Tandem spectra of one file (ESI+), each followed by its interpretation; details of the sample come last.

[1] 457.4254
m/z 57.0704: 44 = C4H9+
m/z 67.0547: 7 = C5H7+
m/z 69.0700: 8 = C5H9+
m/z 71.0860: 15 = C5H11+
m/z 81.0701: 10 = C6H9+
m/z 85.1013: 11 = C6H13+
m/z 89.0600: 6
m/z 95.0856: 9 = C7H11+
m/z 156.1382: 8
m/z 171.1379: 33 = C10H19O2+
m/z 185.1537: 30 = C11H21O2+
m/z 190.1253: 9
m/z 199.1695: 100 = C12H23O2+
m/z 227.2005: 64 = C14H27O2+
m/z 255.2326: 43 = C16H31O2+
m/z 269.2478: 97 = C17H33O2+ (loss of C11H24O2)
m/z 279.2821: 8
m/z 431.1754: 7
Call: Tentative composition C28H57O4+. RT = 3.8 min

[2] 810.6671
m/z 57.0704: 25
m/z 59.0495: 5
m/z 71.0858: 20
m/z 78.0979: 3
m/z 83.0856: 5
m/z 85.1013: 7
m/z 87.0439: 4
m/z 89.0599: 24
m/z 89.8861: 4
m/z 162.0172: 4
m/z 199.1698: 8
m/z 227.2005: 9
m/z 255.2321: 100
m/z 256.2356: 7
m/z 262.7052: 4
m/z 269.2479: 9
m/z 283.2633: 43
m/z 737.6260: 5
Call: By mass alone: 89.0599 C4H9O2+, 85.1013 C6H13+, 71.0858 C5H11+, 59.0495 C3H7O+, 57.0704 C4H9+. Often a marker: 89.0599 (polyethylene glycol unit); isomers are possible. RT = 3.8 min

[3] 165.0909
m/z 67.0545: 5 = C5H7+ (loss of C5H6O2)
m/z 81.0700: 2 = C6H9+ (loss of C4H4O2)
m/z 83.0604: 5
m/z 91.0543: 1
m/z 95.0857: 1
m/z 109.1012: 11 = C8H13+ (loss of C2O2)
m/z 115.9640: 3
m/z 119.0856: 6 = C9H11+ (loss of CH2O2)
m/z 122.0726: 4 = C8H10O+•
m/z 124.0869: 8
m/z 125.0822: 1
m/z 137.0961: 32 = C9H13O+ (loss of CO)
m/z 138.0996: 1
m/z 148.0870: 5
m/z 165.0911: 100 = C10H13O2+ precursor
Call: C10H13O2+; most likely C10H12O2 as [M+H]+. No structure assigned. RT = 3.9 min

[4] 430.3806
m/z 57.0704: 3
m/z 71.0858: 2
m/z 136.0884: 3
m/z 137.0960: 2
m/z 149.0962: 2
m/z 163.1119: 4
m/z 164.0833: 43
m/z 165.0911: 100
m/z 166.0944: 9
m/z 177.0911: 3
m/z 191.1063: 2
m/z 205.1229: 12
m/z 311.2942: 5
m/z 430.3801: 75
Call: Ranked ion formulas (unconfirmed): C25H53NO2P+ (88% of fragment height). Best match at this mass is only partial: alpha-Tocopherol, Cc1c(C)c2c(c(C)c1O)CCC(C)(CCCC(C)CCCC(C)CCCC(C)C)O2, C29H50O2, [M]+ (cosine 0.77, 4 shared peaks). RT = 3.9 min

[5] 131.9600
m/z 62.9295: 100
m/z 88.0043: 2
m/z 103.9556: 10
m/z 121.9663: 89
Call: Likely inorganic or metal-containing ion. RT = 3.9 min

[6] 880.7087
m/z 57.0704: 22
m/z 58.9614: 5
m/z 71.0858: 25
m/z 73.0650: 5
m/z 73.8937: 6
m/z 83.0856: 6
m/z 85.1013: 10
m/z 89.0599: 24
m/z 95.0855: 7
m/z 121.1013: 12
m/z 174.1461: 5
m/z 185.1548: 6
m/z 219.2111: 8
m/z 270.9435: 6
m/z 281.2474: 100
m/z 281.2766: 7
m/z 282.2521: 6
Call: By mass alone: 121.1013 C9H13+, 95.0855 C7H11+, 89.0599 C4H9O2+, 85.1013 C6H13+, 83.0856 C6H11+, 71.0858 C5H11+, 57.0704 C4H9+. Often a marker: 89.0599 (polyethylene glycol unit); isomers are possible. RT = 3.9 min

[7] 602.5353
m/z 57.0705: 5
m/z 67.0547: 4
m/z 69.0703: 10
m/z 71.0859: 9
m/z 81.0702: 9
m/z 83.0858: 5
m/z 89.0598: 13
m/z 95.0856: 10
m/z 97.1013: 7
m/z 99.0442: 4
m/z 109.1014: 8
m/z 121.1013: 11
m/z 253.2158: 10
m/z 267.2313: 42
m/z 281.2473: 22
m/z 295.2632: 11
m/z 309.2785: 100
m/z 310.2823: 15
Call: Ranked ion formulas (unconfirmed): C35H72NO6+ (94% of fragment height). If right, neutral C35H68O6, [M+NH4]+. Assuming C35H72NO6+: peaks explained: 309.2785 C20H37O2+, 295.2632 C19H35O2+, 281.2473 C18H33O2+, 267.2313 C17H31O2+, 253.2158 C16H29O2+, 121.1013 C9H13+, 109.1014 C8H13+, 99.0442 C5H7O2+, 97.1013 C7H13+, 95.0856 C7H11+, 83.0858 C6H11+, 81.0702 C6H9+, 71.0859 C5H11+, 69.0703 C5H9+, 57.0705 C4H9+. RT = 3.9 min

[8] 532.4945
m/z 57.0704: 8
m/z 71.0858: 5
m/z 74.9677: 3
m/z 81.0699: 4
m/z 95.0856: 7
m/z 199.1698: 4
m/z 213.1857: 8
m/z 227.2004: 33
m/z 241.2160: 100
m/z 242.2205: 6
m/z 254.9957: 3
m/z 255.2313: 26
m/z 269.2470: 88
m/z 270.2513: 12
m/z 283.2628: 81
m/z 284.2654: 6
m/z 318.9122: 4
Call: Ranked ion formulas (unconfirmed): C31H66NO5+ (80% of fragment height). If right, neutral C31H62O5, [M+NH4]+. Assuming C31H66NO5+: assigned ions: 283.2628 C18H35O2+, 269.2470 C17H33O2+, 255.2313 C16H31O2+, 241.2160 C15H29O2+, 227.2004 C14H27O2+, 213.1857 C13H25O2+, 199.1698 C12H23O2+, 95.0856 C7H11+, 81.0699 C6H9+, 71.0858 C5H11+, 57.0704 C4H9+. RT = 3.9 min

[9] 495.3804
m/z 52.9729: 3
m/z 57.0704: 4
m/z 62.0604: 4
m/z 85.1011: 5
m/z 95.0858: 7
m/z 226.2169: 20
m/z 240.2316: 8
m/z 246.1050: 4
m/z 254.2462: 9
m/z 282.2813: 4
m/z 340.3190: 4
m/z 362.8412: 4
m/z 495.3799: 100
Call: Tentative composition C28H56KO4+. Another ion of the same compound would help confirm this. RT = 3.9 min

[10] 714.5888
m/z 54.9679: 5
m/z 57.0704: 94 = C4H9+
m/z 59.0497: 11 = C3H7O+
m/z 71.0859: 87 = C5H11+
m/z 73.0467: 5
m/z 91.0574: 9
m/z 141.1274: 34 = C9H17O+
m/z 199.1696: 29 = C12H23O2+
m/z 227.2539: 6
m/z 278.0723: 7
m/z 384.2923: 6
m/z 399.3127: 14 = C23H43O5+
m/z 478.3220: 6
m/z 539.4290: 100 = C32H59O6+ (loss of C9H21NO2)
m/z 540.4338: 8
Call: Tentative composition C41H80NO8+. RT = 3.9 min.
Structure candidates for C41H76O8 [M+NH4]+, most likely first: [3-nonanoyloxy-2,2-bis(nonanoyloxymethyl)propyl] nonanoate, CCCCCCCCC(=O)OCC(COC(=O)CCCCCCCC)(COC(=O)CCCCCCCC)COC(=O)CCCCCCCC (16%); CC(C)CCCCCC(=O)OCC(COC(=O)CCCCCC(C)C)(COC(=O)CCCCCC(C)C)COC(=O)CCCCCC(C)C (11%); CC(C)CCCCC(CC(CC(CCCCC(C)C)C(=O)O)(CC(CCCCC(C)C)C(=O)O)CC(CCCCC(C)C)C(=O)O)C(=O)O (3%); none of these (70%)

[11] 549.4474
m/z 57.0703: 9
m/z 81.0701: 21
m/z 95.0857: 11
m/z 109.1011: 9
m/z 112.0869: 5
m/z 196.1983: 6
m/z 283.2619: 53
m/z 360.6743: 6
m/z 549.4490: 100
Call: By mass alone: 112.0869 C5H10N3+, 109.1011 C8H13+, 95.0857 C7H11+, 81.0701 C6H9+, 57.0703 C4H9+. RT = 3.9 min

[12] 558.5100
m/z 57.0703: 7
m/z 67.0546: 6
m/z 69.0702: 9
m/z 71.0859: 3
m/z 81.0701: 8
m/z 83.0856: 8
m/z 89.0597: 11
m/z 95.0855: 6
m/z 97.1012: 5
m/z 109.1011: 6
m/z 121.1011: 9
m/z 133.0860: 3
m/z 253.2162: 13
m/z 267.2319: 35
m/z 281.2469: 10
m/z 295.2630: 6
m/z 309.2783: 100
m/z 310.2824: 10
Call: Ranked ion formulas (unconfirmed): C33H68NO5+ (79% of fragment height). If right, neutral C33H64O5, [M+NH4]+. Assuming C33H68NO5+: fragments: 295.2630 C19H35O2+, 281.2469 C18H33O2+, 267.2319 C17H31O2+, 253.2162 C16H29O2+, 121.1011 C9H13+, 109.1011 C8H13+, 97.1012 C7H13+, 95.0855 C7H11+, 83.0856 C6H11+, 81.0701 C6H9+, 69.0702 C5H9+, 67.0546 C5H7+, 57.0703 C4H9+. RT = 3.9 min

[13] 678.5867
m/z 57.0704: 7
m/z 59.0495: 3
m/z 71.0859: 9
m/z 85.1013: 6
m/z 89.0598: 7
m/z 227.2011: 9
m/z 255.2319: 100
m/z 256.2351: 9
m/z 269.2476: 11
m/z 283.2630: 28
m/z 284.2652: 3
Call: Ranked ion formulas (unconfirmed): C38H80NO8+ (90% of fragment height). Assuming C38H80NO8+: fragment formulas: 283.2630 C18H35O2+, 269.2476 C17H33O2+, 255.2319 C16H31O2+, 227.2011 C14H27O2+, 85.1013 C6H13+, 71.0859 C5H11+, 57.0704 C4H9+. RT = 4.0 min

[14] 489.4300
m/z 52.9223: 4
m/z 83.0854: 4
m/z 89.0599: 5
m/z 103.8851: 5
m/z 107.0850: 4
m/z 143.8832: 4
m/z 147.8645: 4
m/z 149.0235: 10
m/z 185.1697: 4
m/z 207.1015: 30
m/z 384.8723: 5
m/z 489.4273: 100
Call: By mass alone: 107.0850 C8H11+, 89.0599 C4H9O2+, 83.0854 C6H11+. Often a marker: 89.0599 (polyethylene glycol unit); isomers are possible. RT = 4.0 min

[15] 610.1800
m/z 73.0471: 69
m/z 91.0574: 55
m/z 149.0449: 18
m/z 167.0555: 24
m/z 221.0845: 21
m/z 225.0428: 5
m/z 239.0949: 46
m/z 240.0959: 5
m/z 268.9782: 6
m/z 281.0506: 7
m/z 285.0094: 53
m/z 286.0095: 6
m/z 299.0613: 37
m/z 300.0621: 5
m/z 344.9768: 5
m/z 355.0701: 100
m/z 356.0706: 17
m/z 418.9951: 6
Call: Likely siloxane background ion. RT = 4.0 min

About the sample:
Acquired on: Q Exactive
This injection: run type: blank
Study: ABX 3D Mouse Plates 22-28
Repository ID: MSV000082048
